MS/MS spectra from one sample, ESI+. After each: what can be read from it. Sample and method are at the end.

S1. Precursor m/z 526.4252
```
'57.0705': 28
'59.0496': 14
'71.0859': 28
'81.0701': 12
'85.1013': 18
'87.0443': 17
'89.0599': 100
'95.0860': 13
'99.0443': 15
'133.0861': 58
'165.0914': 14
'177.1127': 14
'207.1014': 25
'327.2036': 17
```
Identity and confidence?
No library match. No formula scored well. Low-mass fragments fit 133.0861 C6H13O3+, 99.0443 C5H7O2+, 95.0860 C7H11+, 89.0599 C4H9O2+, 87.0443 C4H7O2+, 85.1013 C6H13+, 81.0701 C6H9+, 71.0859 C5H11+, 59.0496 C3H7O+, 57.0705 C4H9+. Retention time: 6.3 min.

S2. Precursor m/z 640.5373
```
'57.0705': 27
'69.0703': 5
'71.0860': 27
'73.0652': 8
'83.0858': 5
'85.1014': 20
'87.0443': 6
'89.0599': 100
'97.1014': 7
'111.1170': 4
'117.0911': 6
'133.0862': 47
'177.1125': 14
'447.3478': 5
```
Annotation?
[M+NH4]+ of C34H70O9; a weak lead is CCCCCCCCCCCCCCCCCCOCCOCCOCCOCCOCCOCCOCCOCCO or something close to it. Class: Organooxygen compounds. Retention time: 6.2 min.
Candidates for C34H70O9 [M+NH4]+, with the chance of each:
0.62 CCCCCCCCCCCCCCCCCCOCCOCCOCCOCCOCCOCCOCCOCCO
0.38 not listed
Assigned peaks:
117.0911 C6H13O2+
111.1170 C8H15+
97.1014 C7H13+
87.0443 C4H7O2+
85.1014 C6H13+
83.0858 C6H11+
73.0652 C4H9O+
71.0860 C5H11+
69.0703 C5H9+
57.0705 C4H9+

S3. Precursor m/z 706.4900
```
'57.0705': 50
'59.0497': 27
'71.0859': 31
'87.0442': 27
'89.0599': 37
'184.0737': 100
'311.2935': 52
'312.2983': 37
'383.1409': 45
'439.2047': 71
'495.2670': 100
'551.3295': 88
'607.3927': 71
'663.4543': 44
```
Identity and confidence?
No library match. No formula scored well. Low-mass fragments fit 89.0599 C4H9O2+, 87.0442 C4H7O2+, 71.0859 C5H11+, 59.0497 C3H7O+, 57.0705 C4H9+. Retention time: 6.3 min.

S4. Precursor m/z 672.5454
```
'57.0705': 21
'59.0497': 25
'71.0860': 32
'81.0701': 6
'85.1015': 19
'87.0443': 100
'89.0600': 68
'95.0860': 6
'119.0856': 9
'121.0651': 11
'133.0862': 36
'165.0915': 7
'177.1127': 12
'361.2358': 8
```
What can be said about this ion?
[M+NH4]+ of C38H70O8; a weak lead is CCCCCCCCCCCCCCCCCCc1ccc(OCCOCCOCCOCCOCCOCCOCCO)cc1 or something close to it. Class: Phenol ethers. Retention time: 6.3 min.
Candidates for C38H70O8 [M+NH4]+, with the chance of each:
0.26 CCCCCCCCCCCCCCCCCCc1ccc(OCCOCCOCCOCCOCCOCCOCCO)cc1
0.05 CCCCCCCCCOCCOCCOCCOCCOCCOCCOCCOc1ccc(CCCCCCCCC)cc1 (in silico)
0.69 not listed
Assigned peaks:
165.0915 C10H13O2+
121.0651 C8H9O+
119.0856 C9H11+
95.0860 C7H11+
87.0443 C4H7O2+
85.1015 C6H13+
81.0701 C6H9+
71.0860 C5H11+
59.0497 C3H7O+
57.0705 C4H9+

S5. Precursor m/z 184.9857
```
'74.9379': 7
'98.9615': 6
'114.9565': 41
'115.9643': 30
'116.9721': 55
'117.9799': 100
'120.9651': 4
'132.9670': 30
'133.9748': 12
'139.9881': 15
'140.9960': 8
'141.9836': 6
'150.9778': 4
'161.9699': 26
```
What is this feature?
Reads as inorganic or metal-containing ion. Retention time: 6.3 min.

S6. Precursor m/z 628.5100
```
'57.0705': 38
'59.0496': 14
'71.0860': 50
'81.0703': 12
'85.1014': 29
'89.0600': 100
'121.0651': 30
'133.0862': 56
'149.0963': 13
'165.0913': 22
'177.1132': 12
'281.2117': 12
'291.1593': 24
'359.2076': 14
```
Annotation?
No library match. No formula scored well. Low-mass fragments fit 149.0963 C10H13O+, 133.0862 C6H13O3+, 121.0651 C8H9O+, 89.0600 C4H9O2+, 85.1014 C6H13+, 81.0703 C6H9+, 71.0860 C5H11+, 59.0496 C3H7O+, 57.0705 C4H9+. Retention time: 6.3 min.

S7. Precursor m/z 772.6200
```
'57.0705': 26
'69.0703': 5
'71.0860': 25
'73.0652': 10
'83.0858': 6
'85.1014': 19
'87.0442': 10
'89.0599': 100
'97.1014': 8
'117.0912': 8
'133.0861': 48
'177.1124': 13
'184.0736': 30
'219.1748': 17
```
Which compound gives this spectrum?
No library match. No formula scored well. Low-mass fragments fit 133.0861 C6H13O3+, 117.0912 C6H13O2+, 97.1014 C7H13+, 89.0599 C4H9O2+, 87.0442 C4H7O2+, 85.1014 C6H13+, 83.0858 C6H11+, 73.0652 C4H9O+, 71.0860 C5H11+, 57.0705 C4H9+. Retention time: 6.2 min.

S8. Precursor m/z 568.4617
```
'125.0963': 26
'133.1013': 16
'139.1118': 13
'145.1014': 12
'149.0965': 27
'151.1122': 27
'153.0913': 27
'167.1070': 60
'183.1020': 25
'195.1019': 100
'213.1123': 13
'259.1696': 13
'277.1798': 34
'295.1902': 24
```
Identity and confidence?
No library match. No formula scored well. Low-mass fragments fit 151.1122 C10H15O+, 149.0965 C10H13O+, 145.1014 C11H13+, 139.1118 C9H15O+, 133.1013 C10H13+. Retention time: 6.2 min.

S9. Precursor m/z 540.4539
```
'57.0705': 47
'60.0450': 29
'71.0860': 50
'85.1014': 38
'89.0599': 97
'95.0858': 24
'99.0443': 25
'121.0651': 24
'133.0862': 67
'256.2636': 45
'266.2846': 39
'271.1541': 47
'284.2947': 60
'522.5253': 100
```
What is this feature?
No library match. No formula scored well. Low-mass fragments fit 133.0862 C6H13O3+, 121.0651 C8H9O+, 99.0443 C5H7O2+, 95.0858 C7H11+, 89.0599 C4H9O2+, 85.1014 C6H13+, 71.0860 C5H11+, 60.0450 C2H6NO+, 57.0705 C4H9+. Retention time: 6.3 min.

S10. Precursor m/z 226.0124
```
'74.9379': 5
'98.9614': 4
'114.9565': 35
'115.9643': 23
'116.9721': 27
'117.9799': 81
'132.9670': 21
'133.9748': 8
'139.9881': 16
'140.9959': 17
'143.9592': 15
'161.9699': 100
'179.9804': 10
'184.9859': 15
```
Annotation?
Reads as inorganic or metal-containing ion. Retention time: 6.3 min.

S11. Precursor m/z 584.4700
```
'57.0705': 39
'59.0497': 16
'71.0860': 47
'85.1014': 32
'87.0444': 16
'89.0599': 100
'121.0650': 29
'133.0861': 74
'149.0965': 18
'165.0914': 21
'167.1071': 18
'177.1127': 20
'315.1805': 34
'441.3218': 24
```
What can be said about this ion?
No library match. No formula scored well. Low-mass fragments fit 149.0965 C10H13O+, 133.0861 C6H13O3+, 121.0650 C8H9O+, 89.0599 C4H9O2+, 87.0444 C4H7O2+, 85.1014 C6H13+, 71.0860 C5H11+, 59.0497 C3H7O+, 57.0705 C4H9+. Retention time: 6.3 min.

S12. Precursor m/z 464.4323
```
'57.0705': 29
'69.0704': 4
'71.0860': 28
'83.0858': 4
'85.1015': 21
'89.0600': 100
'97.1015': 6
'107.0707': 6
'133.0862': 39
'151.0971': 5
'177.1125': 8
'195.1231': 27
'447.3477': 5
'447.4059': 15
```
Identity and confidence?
[M+NH4]+ of C26H54O5; a weak lead is 2-[2-[2-(2-octadecoxyethoxy)ethoxy]ethoxy]ethanol, CCCCCCCCCCCCCCCCCCOCCOCCOCCOCCO or something close to it. Retention time: 6.2 min.
Candidates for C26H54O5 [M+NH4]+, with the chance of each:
0.42 2-[2-[2-(2-octadecoxyethoxy)ethoxy]ethoxy]ethanol, CCCCCCCCCCCCCCCCCCOCCOCCOCCOCCO
0.58 not listed
Assigned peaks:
447.4059 C26H55O5+
195.1231 C8H19O5+
151.0971 C6H15O4+
107.0707 C4H11O3+
97.1015 C7H13+
85.1015 C6H13+
71.0860 C5H11+
57.0705 C4H9+

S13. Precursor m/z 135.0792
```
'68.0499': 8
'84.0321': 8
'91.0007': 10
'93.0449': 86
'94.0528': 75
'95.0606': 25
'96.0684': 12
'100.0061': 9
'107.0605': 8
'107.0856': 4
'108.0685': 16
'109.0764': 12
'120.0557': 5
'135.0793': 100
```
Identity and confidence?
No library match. No formula scored well. Losses from the precursor: HCN to 108.0685. Low-mass fragments fit 120.0557 C6H6N3+, 107.0605 C6H7N2+, 95.0606 C5H7N2+, 93.0449 C5H5N2+, 68.0499 C4H6N+. Retention time: 6.2 min.

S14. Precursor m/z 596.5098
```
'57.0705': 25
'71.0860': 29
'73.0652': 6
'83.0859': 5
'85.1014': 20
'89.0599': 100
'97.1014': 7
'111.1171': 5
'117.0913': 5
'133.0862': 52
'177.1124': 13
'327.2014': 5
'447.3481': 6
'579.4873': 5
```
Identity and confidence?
[M+NH4]+ of C32H66O8; a weak lead is CCCCCCCCCCCCCCCCCCOCCOCCOCCOCCOCCOCCOCCO or something close to it. Retention time: 6.2 min.
Candidates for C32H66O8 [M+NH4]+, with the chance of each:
0.51 CCCCCCCCCCCCCCCCCCOCCOCCOCCOCCOCCOCCOCCO
0.49 not listed
Assigned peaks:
327.2014 C14H31O8+
117.0913 C6H13O2+
111.1171 C8H15+
97.1014 C7H13+
85.1014 C6H13+
83.0859 C6H11+
73.0652 C4H9O+
71.0860 C5H11+
57.0705 C4H9+

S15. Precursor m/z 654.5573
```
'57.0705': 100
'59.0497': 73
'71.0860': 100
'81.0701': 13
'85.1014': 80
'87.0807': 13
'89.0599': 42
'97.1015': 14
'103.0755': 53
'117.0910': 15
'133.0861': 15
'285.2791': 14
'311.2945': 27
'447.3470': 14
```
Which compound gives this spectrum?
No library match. No formula scored well. Low-mass fragments fit 133.0861 C6H13O3+, 117.0910 C6H13O2+, 103.0755 C5H11O2+, 97.1015 C7H13+, 89.0599 C4H9O2+, 87.0807 C5H11O+, 85.1014 C6H13+, 81.0701 C6H9+, 71.0860 C5H11+, 59.0497 C3H7O+, 57.0705 C4H9+. Retention time: 6.2 min.

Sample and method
Organism or sample type: Homo sapiens
Instrument: Q Exactive
Clinical group: healthy
Method: C18 positive ESI, Q Exactive
Extract: ethanol-water (9:1)
Material: vagina
Project: Amerindians UrbanizationGradient
